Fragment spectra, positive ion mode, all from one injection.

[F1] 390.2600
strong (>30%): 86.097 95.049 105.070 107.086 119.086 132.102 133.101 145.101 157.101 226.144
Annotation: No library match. Ranked ion formulas (unconfirmed): C18H36N3O6+ (score 0.62, explains 100%). If right, neutral C18H35N3O6, [M+H]+. Assuming C18H36N3O6+: peaks explained: 226.144 C12H20NO3+, 157.101 C12H13+, 145.101 C11H13+, 133.101 C10H13+, 132.102 C6H14NO2+, 119.086 C9H11+, 107.086 C8H11+, 105.070 C8H9+, 95.049 C6H7O+, 86.097 C5H12N+. tR 576 s.

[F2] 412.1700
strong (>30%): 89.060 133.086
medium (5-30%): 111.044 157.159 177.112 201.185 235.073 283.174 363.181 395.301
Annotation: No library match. No confident formula. By mass alone: 157.159 C10H21O+, 133.086 C6H13O3+, 111.044 C6H7O2+, 89.060 C4H9O2+. tR 576 s.

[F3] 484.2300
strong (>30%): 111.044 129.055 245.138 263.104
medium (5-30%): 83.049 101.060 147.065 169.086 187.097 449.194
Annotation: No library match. Ranked ion formulas (unconfirmed): C20H39NO10P+ (score 0.10, explains 100%). Losses from the precursor: H2O + NH3 to 449.194. By mass alone: 147.065 C6H11O4+, 129.055 C6H9O3+, 111.044 C6H7O2+, 101.060 C5H9O2+, 83.049 C5H7O+. tR 571 s.

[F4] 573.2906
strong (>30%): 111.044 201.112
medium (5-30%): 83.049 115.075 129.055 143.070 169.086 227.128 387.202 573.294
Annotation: Ion formula probably C28H45O12+. Another ion of the same compound would help confirm this. tR 578 s.
Annotated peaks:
83.049 = C5H7O+
111.044 = C6H7O2+
115.075 = C6H11O2+
129.055 = C6H9O3+
143.070 = C7H11O3+
169.086 = C9H13O3+
201.112 = C10H17O4+
227.128 = C12H19O4+
387.202 = C19H31O8+
573.294 = C28H45O12+ (precursor)

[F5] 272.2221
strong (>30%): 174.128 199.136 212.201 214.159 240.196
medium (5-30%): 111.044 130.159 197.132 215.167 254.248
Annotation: Composition C15H30NO3+; not identified further. Class: Fatty Acyls. This scan alone may not settle the call. tR 583 s.
Annotated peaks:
111.044 = C6H7O2+
130.159 = C8H20N+
174.128 = C12H16N+ (loss of C3H14O3)
212.201 = C13H26NO+ (loss of C2H4O2)
240.196 = C14H26NO2+ (loss of CH4O)

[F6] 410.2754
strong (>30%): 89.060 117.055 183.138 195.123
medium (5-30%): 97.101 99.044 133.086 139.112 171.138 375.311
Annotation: Ion C19H40NO8+, likely [M+NH4]+ of C19H36O8; structure open. tR 576 s.
Annotated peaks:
89.060 = C4H9O2+
97.101 = C7H13+
99.044 = C5H7O2+
117.055 = C5H9O3+
133.086 = C6H13O3+
139.112 = C9H15O+
171.138 = C10H19O2+
183.138 = C11H19O2+
195.123 = C8H19O5+

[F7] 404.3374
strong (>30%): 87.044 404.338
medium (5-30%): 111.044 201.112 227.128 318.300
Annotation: Ion formula probably C22H46NO5+. tR 587 s.
Annotated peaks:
87.044 = C4H7O2+
111.044 = C6H7O2+
201.112 = C10H17O4+
318.300 = C18H40NO3+ (loss of C4H6O2)
404.338 = C22H46NO5+ (precursor)

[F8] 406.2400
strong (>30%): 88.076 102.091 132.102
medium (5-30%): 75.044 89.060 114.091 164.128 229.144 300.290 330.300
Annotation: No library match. No confident formula. By mass alone: 164.128 C7H18NO3+, 132.102 C6H14NO2+, 114.091 C6H12NO+, 102.091 C5H12NO+, 89.060 C4H9O2+, 88.076 C4H10NO+, 75.044 C3H7O2+. tR 589 s.

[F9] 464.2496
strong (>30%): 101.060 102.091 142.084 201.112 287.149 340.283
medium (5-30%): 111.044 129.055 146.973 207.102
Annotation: Ion formula probably C21H38NO10+. Another ion of the same compound would help confirm this. tR 579 s.
Annotated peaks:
101.060 = C5H9O2+
111.044 = C6H7O2+
129.055 = C6H9O3+
201.112 = C10H17O4+
207.102 = C12H15O3+
287.149 = C14H23O6+

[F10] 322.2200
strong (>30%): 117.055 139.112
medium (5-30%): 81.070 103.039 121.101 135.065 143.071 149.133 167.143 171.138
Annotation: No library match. No confident formula. By mass alone: 167.143 C11H19O+, 149.133 C11H17+, 139.112 C9H15O+, 121.101 C9H13+, 117.055 C5H9O3+, 103.039 C4H7O3+, 81.070 C6H9+. tR 580 s.

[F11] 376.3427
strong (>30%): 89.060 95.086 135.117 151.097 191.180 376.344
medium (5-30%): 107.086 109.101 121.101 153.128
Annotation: Ion C21H46NO4+, likely [M]+ of C21H46NO4; structure open. Class: Organonitrogen compounds. This scan alone may not settle the call. tR 579 s.
Possible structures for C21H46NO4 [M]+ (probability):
CCCCCCCCCCCCOCC(O)C[N+](C)(CCO)CCCO (in silico): 13%
CCCCCCCCCCCCOCC(O)C[N+](CC)(CCO)CCO: 3%
none of these: 84%
Annotated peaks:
95.086 = C7H11+
107.086 = C8H11+
109.101 = C8H13+
121.101 = C9H13+
135.117 = C10H15+
151.097 = C6H15O4+
153.128 = C10H17O+
191.180 = C14H23+
376.344 = C21H46NO4+ (precursor)

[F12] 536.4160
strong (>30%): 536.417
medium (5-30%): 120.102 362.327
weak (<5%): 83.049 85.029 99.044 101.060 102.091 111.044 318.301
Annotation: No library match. Ranked ion formulas (unconfirmed): C28H58NO8+ (score 0.78, explains 96%). Assuming C28H58NO8+: peaks explained: 362.327 C20H44NO4+, 318.301 C18H40NO3+, 111.044 C6H7O2+, 101.060 C5H9O2+, 99.044 C5H7O2+, 85.029 C4H5O2+, 83.049 C5H7O+. tR 577 s.

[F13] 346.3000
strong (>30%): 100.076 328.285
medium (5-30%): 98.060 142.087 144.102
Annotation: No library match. No confident formula. By mass alone: 144.102 C7H14NO2+, 142.087 C7H12NO2+, 100.076 C5H10NO+, 98.060 C5H8NO+. tR 570 s.

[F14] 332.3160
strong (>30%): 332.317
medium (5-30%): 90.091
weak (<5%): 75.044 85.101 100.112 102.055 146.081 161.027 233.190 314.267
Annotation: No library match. Ranked ion formulas (unconfirmed): C19H42NO3+ (score 0.78, explains 77%). Assuming C19H42NO3+: assigned ions: 102.055 C4H8NO2+, 100.112 C6H14N+, 90.091 C4H12NO+, 85.101 C6H13+, 75.044 C3H7O2+. tR 574 s.

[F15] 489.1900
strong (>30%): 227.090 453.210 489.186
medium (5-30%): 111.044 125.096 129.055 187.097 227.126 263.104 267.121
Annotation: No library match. No confident formula. By mass alone: 129.055 C6H9O3+, 125.096 C8H13O+, 111.044 C6H7O2+. tR 571 s.

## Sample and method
Source given for the study: environmental samples
Acquired on: Q Exactive
Material: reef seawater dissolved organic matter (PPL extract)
Setting: coral reef, Moorea
Extract: solid-phase extraction (PPL)
Dataset: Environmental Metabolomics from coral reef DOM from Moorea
